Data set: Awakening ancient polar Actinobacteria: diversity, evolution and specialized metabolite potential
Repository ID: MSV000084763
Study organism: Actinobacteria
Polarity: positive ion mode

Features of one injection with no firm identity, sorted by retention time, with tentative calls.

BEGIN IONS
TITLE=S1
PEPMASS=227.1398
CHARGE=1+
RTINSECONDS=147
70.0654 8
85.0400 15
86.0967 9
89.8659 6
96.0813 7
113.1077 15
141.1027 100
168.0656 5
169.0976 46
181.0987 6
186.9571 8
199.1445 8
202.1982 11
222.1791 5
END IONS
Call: C11H19N2O3+; most likely C11H18N2O3 as [M+H]+. No structure assigned.
Peak formulas, by exact mass: 70.0654: C4H8N+; 85.0400: C3H5N2O+; 86.0967: C5H12N+; 96.0813: C6H10N+; 113.1077: C6H13N2+; 141.1027: C7H13N2O+ (C4H6O2 lost); 168.0656: C8H10NO3+ (C3H9N lost); 169.0976: C8H13N2O2+ (C3H6O lost); 199.1445: C10H19N2O2+ (CO lost)

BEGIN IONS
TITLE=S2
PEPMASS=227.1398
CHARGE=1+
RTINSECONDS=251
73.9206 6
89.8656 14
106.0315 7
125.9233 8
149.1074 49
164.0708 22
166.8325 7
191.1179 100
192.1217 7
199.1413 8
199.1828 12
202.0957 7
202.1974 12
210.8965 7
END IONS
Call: Tentative composition C11H19N2O3+.
Peak formulas, by exact mass: 149.1074: C9H13N2+ (C2H6O3 lost); 164.0708: C9H10NO2+ (C2H9NO lost); 191.1179: C11H15N2O+ (2 H2O lost)

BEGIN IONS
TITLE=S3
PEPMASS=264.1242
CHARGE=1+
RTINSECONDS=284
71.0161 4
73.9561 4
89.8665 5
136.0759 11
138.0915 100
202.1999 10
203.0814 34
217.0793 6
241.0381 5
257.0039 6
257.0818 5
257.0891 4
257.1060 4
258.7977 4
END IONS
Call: C14H18NO4+; most likely C14H17NO4 as [M+H]+. No structure assigned.
Peak formulas, by exact mass: 136.0759: C8H10NO+; 138.0915: C8H12NO+
